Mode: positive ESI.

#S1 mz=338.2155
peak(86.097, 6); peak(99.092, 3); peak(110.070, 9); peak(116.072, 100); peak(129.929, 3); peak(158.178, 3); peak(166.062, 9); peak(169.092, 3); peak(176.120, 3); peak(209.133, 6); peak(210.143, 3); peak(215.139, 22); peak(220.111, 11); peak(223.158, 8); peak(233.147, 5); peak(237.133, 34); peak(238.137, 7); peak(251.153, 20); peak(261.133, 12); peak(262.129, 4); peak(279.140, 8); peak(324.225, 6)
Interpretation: By mass alone: 116.072 C5H10NO2+, 86.097 C5H12N+. Ranked ion formulas (unconfirmed): C15H32NO7+, score 0.33. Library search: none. tR 2.9 min.

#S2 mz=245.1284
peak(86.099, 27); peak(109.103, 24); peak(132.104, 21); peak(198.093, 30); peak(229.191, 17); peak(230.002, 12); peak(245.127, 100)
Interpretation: Best ion formula, uncertain: C14H17N2O2+. This scan alone may not settle the call. tR 4.5 min.

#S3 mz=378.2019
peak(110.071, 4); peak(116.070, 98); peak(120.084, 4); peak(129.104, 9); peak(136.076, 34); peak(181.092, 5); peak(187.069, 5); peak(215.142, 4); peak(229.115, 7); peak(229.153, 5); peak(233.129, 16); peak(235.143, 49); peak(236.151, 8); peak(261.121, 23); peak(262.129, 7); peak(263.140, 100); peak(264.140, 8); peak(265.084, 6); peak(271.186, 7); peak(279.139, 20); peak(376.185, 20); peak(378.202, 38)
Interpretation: [M+H]+ of C19H27N3O5; a weak lead is Tyr-Val-Pro, CC(C)C(NC(=O)C(N)Cc1ccc(O)cc1)C(=O)N1CCCC1C(=O)O or something close to it. Class: Carboxylic acids and derivatives. tR 1.9 min.
Peak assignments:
378.202 = precursor
265.084 = C12H13N2O5+
264.140 = C18H18NO+
263.140 = C14H19N2O3+
261.121 = C14H17N2O3+
235.143 = C13H19N2O2+
233.129 = C13H17N2O2+
229.153 = C11H21N2O3+
215.142 = C15H19O+
136.076 = C8H10NO+
116.070 = C5H10NO2+
110.071 = C5H8N3+
Chance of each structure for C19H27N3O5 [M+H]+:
Tyr-Val-Pro, CC(C)C(NC(=O)C(N)Cc1ccc(O)cc1)C(=O)N1CCCC1C(=O)O, p=66%
Val-Tyr-Pro, CC(C)C(N)C(=O)NC(Cc1ccc(O)cc1)C(=O)N1CCCC1C(=O)O, p=12%
other, p=22%

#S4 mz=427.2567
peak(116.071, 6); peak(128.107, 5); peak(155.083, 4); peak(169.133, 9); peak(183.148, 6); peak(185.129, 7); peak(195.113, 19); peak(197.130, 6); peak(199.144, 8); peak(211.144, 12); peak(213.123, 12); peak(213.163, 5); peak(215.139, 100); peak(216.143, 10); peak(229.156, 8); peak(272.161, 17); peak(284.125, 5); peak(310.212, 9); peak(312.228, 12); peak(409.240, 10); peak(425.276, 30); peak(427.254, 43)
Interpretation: Best ion formula, uncertain: C20H35N4O6+. tR 2.6 min.
Peak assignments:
427.254 = precursor
409.240 = C20H33N4O5+
312.228 = C16H30N3O3+
310.212 = C16H28N3O3+
272.161 = C12H22N3O4+
215.139 = C10H19N2O3+
213.163 = C16H21+
213.123 = C10H17N2O3+
211.144 = C11H19N2O2+
199.144 = C10H19N2O2+
195.113 = C10H15N2O2+
185.129 = C9H17N2O2+
183.148 = C10H19N2O+
169.133 = C9H17N2O+
155.083 = C7H11N2O2+
128.107 = C7H14NO+
116.071 = C5H10NO2+

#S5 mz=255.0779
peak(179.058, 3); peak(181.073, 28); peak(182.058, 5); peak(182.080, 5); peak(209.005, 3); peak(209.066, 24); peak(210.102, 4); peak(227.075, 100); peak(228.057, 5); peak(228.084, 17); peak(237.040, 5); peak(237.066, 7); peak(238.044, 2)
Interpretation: Ranked ion formulas (unconfirmed): C11H15N2O3S+, score 0.12. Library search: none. tR 4.1 min.

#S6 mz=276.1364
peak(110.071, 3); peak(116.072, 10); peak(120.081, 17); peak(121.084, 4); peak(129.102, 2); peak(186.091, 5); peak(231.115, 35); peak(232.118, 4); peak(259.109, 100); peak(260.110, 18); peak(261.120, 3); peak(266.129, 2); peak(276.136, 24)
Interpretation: [M+H]+ of C14H17N3O3; a weak lead is Cyclo(S-Phe-S-Gln), NC(=O)CCC1NC(=O)C(Cc2ccccc2)NC1=O or something close to it. tR 1.8 min.
Peak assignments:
276.136 = precursor
259.109 = C14H15N2O3+
231.115 = C13H15N2O2+
186.091 = C12H12NO+
120.081 = C8H10N+
116.072 = C5H10NO2+
Chance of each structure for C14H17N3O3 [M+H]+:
Cyclo(S-Phe-S-Gln), NC(=O)CCC1NC(=O)C(Cc2ccccc2)NC1=O, p=65%
other, p=35%

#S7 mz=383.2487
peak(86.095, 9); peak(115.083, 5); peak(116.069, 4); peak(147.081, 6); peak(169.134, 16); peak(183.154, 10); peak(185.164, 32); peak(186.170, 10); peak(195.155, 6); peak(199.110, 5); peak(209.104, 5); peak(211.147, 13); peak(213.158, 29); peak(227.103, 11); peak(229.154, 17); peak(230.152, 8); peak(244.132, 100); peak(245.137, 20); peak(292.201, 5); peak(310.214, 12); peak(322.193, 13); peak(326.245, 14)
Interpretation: By mass alone: 86.095 C5H12N+. No formula scored well. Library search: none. tR 3.2 min.

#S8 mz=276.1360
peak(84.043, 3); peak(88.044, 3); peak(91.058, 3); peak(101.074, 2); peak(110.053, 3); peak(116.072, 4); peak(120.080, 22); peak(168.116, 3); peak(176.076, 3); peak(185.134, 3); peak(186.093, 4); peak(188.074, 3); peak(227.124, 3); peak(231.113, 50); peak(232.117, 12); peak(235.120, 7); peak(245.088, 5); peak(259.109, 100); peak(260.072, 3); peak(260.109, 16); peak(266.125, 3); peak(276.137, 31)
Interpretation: [M+H]+ of C14H17N3O3; a weak lead is Cyclo(S-Phe-S-Gln), NC(=O)CCC1NC(=O)C(Cc2ccccc2)NC1=O or something close to it. Class: Carboxylic acids and derivatives. tR 1.8 min.
Peak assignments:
276.137 = precursor
259.109 = C14H15N2O3+
231.113 = C13H15N2O2+
186.093 = C12H12NO+
120.080 = C8H10N+
116.072 = C5H10NO2+
Chance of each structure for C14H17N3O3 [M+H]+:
Cyclo(S-Phe-S-Gln), NC(=O)CCC1NC(=O)C(Cc2ccccc2)NC1=O, p=62%
other, p=38%

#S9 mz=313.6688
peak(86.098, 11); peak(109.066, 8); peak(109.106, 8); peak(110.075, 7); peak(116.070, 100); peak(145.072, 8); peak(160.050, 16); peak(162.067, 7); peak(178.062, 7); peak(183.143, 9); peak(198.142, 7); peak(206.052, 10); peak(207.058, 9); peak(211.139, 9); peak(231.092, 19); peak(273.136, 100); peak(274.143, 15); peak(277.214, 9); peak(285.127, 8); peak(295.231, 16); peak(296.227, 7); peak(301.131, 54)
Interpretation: By mass alone: 86.098 C5H12N+. No formula scored well. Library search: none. tR 4.2 min.

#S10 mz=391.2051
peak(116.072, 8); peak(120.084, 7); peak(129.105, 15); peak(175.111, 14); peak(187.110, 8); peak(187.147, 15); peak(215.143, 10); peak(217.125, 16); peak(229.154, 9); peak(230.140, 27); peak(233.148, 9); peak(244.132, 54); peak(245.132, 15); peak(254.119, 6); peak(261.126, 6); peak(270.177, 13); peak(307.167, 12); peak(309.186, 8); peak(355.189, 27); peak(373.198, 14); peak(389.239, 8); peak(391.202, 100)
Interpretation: C17H31N2O8+; most likely C17H30N2O8 as [M+H]+. No structure assigned. This scan alone may not settle the call. tR 1.8 min.
Peak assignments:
373.198 = C17H29N2O7+
355.189 = C17H27N2O6+
307.167 = C16H23N2O4+
244.132 = C15H18NO2+
233.148 = C10H21N2O4+
229.154 = C11H21N2O3+
215.143 = C15H19O+
187.147 = C14H19+
175.111 = C12H15O+
116.072 = C5H10NO2+

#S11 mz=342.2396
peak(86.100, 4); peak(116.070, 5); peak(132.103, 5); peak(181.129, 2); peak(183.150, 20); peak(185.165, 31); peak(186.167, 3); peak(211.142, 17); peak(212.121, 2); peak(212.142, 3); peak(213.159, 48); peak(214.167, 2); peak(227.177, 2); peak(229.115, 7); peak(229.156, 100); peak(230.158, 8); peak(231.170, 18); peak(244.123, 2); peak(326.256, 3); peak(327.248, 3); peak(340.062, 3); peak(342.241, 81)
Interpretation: [M+H]+ of C17H31N3O4; a weak lead is diprotin A, CCC(C)C(N)C(=O)N1CCCC1C(=O)NC(C(=O)O)C(C)CC or something close to it. Class: Carboxylic acids and derivatives. tR 2.6 min.
Peak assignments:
342.241 = precursor
231.170 = C11H23N2O3+
229.156 = C11H21N2O3+
229.115 = C10H17N2O4+
213.159 = C11H21N2O2+
211.142 = C11H19N2O2+
185.165 = C10H21N2O+
183.150 = C10H19N2O+
132.103 = C6H14NO2+
116.070 = C5H10NO2+
Chance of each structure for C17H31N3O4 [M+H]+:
diprotin A, CCC(C)C(N)C(=O)N1CCCC1C(=O)NC(C(=O)O)C(C)CC, p=15%
other, p=85%

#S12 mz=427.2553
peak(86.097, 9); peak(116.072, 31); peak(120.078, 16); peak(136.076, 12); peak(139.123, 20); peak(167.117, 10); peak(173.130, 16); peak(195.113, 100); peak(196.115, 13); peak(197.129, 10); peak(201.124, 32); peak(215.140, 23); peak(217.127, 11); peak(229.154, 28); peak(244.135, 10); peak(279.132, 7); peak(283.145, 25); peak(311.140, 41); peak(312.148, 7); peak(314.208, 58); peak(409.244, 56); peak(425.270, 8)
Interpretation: Best ion formula, uncertain: C20H35N4O6+. This scan alone may not settle the call. tR 2.4 min.
Peak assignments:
409.244 = C20H33N4O5+
314.208 = C15H28N3O4+
283.145 = C17H19N2O2+
229.154 = C11H21N2O3+
217.127 = C8H17N4O3+
201.124 = C9H17N2O3+
197.129 = C10H17N2O2+
195.113 = C10H15N2O2+
167.117 = C9H15N2O+
139.123 = C8H15N2+
136.076 = C8H10NO+
116.072 = C5H10NO2+
86.097 = C5H12N+

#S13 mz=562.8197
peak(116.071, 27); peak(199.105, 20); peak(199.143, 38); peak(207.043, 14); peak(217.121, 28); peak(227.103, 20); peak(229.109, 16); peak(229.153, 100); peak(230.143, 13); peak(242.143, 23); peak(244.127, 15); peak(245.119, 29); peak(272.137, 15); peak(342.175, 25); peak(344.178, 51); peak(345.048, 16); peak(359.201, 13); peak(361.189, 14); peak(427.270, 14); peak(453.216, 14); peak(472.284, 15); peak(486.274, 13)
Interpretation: By mass alone: 116.071 C5H10NO2+. No formula scored well. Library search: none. tR 4.2 min.

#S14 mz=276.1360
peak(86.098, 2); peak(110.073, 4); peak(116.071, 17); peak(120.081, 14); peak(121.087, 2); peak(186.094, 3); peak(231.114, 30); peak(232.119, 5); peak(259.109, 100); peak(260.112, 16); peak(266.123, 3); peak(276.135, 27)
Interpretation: [M+H]+ of C14H17N3O3; a weak lead is Cyclo(S-Phe-S-Gln), NC(=O)CCC1NC(=O)C(Cc2ccccc2)NC1=O or something close to it. tR 1.8 min.
Peak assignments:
276.135 = precursor
259.109 = C14H15N2O3+
231.114 = C13H15N2O2+
120.081 = C8H10N+
116.071 = C5H10NO2+
Chance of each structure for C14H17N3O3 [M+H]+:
Cyclo(S-Phe-S-Gln), NC(=O)CCC1NC(=O)C(Cc2ccccc2)NC1=O, p=65%
other, p=35%

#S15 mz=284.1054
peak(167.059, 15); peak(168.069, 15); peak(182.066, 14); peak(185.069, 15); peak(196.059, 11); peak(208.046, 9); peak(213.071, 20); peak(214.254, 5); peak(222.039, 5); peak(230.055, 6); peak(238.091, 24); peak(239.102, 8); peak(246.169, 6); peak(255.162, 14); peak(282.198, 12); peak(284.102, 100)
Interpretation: Best ion formula, uncertain: C15H14N3O3+. This scan alone may not settle the call. tR 4.3 min.

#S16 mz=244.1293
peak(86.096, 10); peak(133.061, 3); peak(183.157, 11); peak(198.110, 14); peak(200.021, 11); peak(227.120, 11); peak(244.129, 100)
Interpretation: Best ion formula, uncertain: C10H18N3O4+. This scan alone may not settle the call. tR 2.6 min.

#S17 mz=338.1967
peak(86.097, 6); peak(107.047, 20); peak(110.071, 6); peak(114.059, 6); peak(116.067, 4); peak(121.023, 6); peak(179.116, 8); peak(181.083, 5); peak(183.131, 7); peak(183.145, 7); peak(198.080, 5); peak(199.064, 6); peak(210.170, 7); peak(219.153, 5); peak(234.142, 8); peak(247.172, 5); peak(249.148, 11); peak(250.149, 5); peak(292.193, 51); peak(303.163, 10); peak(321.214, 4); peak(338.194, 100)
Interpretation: Best ion formula, uncertain: C18H28NO5+. This scan alone may not settle the call. tR 4.1 min.
Peak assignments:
338.194 = precursor
292.193 = C17H26NO3+
249.148 = C15H21O3+
107.047 = C7H7O+
86.097 = C5H12N+

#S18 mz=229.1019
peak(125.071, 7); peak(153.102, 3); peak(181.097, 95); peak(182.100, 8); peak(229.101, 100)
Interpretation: [M+H]+ of C10H16N2O2S; a weak lead is cyclo(methionylpropyl), CSCCC1NC(=O)C2CCCN2C1=O or something close to it. tR 2.1 min.
Peak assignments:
229.101 = precursor
181.097 = C9H13N2O2+
125.071 = C6H9N2O+
Chance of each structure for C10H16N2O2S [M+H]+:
cyclo(methionylpropyl), CSCCC1NC(=O)C2CCCN2C1=O, p=59%
other, p=41%

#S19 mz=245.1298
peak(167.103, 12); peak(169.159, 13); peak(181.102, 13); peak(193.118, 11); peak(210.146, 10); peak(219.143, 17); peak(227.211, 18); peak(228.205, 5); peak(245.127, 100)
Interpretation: Best ion formula, uncertain: C14H17N2O2+. This scan alone may not settle the call. tR 4.4 min.

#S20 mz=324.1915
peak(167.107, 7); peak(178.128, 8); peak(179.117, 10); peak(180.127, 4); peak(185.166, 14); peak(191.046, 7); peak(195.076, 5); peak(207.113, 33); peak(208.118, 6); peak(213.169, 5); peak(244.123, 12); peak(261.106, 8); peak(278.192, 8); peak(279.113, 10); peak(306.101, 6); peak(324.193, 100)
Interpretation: Best ion formula, uncertain: C16H26N3O4+. This scan alone may not settle the call. tR 3.8 min.
Peak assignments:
324.193 = precursor
207.113 = C11H15N2O2+
195.076 = C9H11N2O3+
185.166 = C10H21N2O+
179.117 = C10H15N2O+
167.107 = C10H15O2+

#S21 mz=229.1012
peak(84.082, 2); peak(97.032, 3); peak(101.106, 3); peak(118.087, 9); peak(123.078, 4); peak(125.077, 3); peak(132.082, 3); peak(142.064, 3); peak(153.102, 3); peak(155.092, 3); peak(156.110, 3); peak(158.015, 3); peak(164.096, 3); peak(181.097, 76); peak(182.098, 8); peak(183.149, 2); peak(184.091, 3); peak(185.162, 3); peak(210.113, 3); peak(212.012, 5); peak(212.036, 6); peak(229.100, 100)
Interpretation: C10H17N2O2S+; most likely C10H16N2O2S as [M+H]+. No structure assigned. This scan alone may not settle the call. tR 2.2 min.
Peak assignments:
229.100 = precursor
181.097 = C9H13N2O2+
118.087 = C5H12NO2+
101.106 = C5H13N2+
Chance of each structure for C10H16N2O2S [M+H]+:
cyclo(methionylpropyl), CSCCC1NC(=O)C2CCCN2C1=O, p=31%
other, p=69%

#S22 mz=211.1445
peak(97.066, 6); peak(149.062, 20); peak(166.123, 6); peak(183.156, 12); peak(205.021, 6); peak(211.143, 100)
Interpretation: Best ion formula, uncertain: C11H19N2O2+. This scan alone may not settle the call. tR 4.2 min.

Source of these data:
Species: Staphylococcus haemolyticus
Instrument: maXis
Preparation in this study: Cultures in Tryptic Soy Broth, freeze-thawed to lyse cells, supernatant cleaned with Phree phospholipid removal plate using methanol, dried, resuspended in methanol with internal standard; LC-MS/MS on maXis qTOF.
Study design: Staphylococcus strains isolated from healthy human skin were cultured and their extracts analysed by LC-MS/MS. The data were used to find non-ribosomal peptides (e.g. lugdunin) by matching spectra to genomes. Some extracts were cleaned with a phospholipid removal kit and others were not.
Run details: setting: healthy human skin isolate; material: bacterial culture supernatant extract; extract: methanol; medium: Tryptic Soy Broth
Dataset: Staphylococcus healthy skin isolates
